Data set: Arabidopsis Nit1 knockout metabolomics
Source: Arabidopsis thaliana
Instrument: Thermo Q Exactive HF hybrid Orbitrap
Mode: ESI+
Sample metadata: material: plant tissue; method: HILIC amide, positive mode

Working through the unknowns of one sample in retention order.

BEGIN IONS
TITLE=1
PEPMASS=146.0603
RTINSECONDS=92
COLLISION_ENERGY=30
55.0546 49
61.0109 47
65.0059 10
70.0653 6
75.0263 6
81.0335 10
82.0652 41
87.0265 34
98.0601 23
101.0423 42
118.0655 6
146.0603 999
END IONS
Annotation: Tentative composition C9H8NO+. The spectrum may be mixed.

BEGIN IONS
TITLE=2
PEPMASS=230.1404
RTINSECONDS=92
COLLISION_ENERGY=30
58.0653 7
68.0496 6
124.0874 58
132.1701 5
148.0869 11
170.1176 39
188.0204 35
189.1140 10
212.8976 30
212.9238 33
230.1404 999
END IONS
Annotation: Tentative composition C12H16N5+. This spectrum alone may not be enough to confirm it.

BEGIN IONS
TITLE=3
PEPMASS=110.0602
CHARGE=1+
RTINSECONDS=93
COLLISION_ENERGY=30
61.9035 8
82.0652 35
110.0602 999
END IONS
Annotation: Ion C6H8NO+, likely [M+H]+ of C6H7NO; structure open. This scan alone may not settle the call. (p = 0.80).
Candidates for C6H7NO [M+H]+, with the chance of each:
- Cn1cccc1C=O, p=0.38
- 3-Hydroxy-2-methylpyridine, Cc1ncccc1O, p=0.06
- 6-Methyl-3-hydroxypyridine, Cc1ccc(O)cn1, p=0.04
- something else, p=0.52
Assigned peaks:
- 82.0652 C5H8N+ (CO lost)
- 110.0602 C6H8NO+ (precursor)

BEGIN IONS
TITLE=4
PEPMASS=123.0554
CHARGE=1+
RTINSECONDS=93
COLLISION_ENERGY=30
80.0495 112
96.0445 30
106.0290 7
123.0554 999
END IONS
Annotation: Likely Nicotinamide, NC(=O)c1cccnc1 or a close isomer (C6H6N2O, [M+H]+). Likely class: Pyridines and derivatives. (p = 0.71).
Candidates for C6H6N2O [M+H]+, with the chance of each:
- Nicotinamide, NC(=O)c1cccnc1, p=0.44
- something else, p=0.56
Assigned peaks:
- 80.0495 C5H6N+ (HNCO lost)
- 96.0445 C5H6NO+ (HCN lost)
- 106.0290 C6H4NO+ (NH3 lost)
- 123.0554 C6H7N2O+ (precursor)

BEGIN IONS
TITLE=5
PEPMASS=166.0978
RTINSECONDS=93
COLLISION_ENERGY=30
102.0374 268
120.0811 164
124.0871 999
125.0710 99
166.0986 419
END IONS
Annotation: Ion C8H12N3O+, likely [M+H]+ of C8H11N3O; structure open. (p = 0.84).
Assigned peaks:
- 124.0871 C6H10N3+ (C2H2O lost)
- 125.0710 C6H9N2O+ (C2H3N lost)
- 166.0986 C8H12N3O+ (precursor)

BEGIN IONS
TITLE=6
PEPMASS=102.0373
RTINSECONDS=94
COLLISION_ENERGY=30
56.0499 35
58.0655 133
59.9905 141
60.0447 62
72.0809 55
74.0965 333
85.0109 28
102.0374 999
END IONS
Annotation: Ion C4H8NS+, likely [M+H]+ of C4H7NS; structure open. The spectrum may be mixed.

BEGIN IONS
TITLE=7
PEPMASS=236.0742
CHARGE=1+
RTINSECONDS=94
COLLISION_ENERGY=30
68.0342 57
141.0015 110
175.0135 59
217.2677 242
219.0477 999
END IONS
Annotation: Ion formula C12H14NO2S+; adduct and structure open. This scan alone may not settle the call. (p = 0.98).
Assigned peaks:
- 141.0015 C6H5O2S+ (C6H9N lost)
- 219.0477 C12H11O2S+ (NH3 lost)

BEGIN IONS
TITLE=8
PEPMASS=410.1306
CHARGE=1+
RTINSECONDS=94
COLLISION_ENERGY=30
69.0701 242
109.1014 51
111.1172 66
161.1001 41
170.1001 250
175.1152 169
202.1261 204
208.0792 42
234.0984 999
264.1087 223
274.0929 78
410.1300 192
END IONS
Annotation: Losses from the precursor: C6H8O6 to 234.0984. Fragments with one fitting formula: 111.1172 C8H15+, 109.1014 C8H13+, 69.0701 C5H9+.

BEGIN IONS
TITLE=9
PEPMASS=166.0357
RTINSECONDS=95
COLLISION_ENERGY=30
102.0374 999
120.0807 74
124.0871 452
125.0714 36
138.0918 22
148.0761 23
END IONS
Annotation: Tentative composition C5H12NOS2+. (p = 0.57).
Candidates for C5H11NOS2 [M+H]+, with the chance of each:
- 4-methylsulfinylbutanethioamide, CS(=O)CCCC(N)=S, p=0.19
- N-[3-[(R)-methylsulfinyl]propyl]methanethioamide, CS(=O)CCCNC=S, p=0.04
- CCCNC(=S)[S+](C)[O-] (in silico), p=0.03
- something else, p=0.74
Assigned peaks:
- 102.0374 C4H8NS+ (CH4OS lost)

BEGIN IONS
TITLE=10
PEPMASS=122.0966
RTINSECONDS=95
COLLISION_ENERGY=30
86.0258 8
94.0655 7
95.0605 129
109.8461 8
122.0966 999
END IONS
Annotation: Tentative composition C8H12N+.

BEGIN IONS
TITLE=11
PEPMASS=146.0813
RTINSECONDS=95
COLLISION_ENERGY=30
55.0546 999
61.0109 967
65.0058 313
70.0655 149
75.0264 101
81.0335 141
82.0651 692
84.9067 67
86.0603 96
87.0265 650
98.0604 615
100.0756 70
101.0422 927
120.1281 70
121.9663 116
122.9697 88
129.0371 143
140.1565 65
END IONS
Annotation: [M+H]+ of C6H11NO3; a weak lead is N-Isobutyrylglycine, CC(C)C(=O)NCC(=O)O or something close to it. The spectrum may be mixed.

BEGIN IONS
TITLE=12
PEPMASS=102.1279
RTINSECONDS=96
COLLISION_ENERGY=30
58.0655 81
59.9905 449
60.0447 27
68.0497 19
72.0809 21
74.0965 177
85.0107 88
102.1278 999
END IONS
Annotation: Ion formula C6H16N+; adduct and structure open. The spectrum may be mixed.

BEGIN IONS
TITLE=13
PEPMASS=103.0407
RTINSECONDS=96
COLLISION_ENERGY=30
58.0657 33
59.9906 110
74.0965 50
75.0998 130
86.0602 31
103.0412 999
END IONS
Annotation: Ion formula C4H8NS+; adduct and structure open. The selected precursor is its M+1 isotope peak. The spectrum may be mixed.

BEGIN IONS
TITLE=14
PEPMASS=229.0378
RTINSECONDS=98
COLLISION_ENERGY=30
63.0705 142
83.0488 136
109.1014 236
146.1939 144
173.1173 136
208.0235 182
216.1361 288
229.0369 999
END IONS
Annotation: Ion formula C10H10KN2O2+; adduct and structure open. This ion alone may not settle the call.

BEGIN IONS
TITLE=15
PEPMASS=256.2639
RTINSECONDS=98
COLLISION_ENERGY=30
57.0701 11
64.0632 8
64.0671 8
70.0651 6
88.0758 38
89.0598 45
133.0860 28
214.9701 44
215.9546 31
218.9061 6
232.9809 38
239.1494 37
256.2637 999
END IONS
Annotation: Tentative composition C16H34NO+. This scan alone may not settle the call.

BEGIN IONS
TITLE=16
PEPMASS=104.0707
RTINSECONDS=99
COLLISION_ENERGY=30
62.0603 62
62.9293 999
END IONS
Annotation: Ion formula C4H10NO2+; adduct and structure open. This ion alone may not settle the call. Some main peaks are unassigned, so the spectrum may be mixed. The spectrum may be mixed.
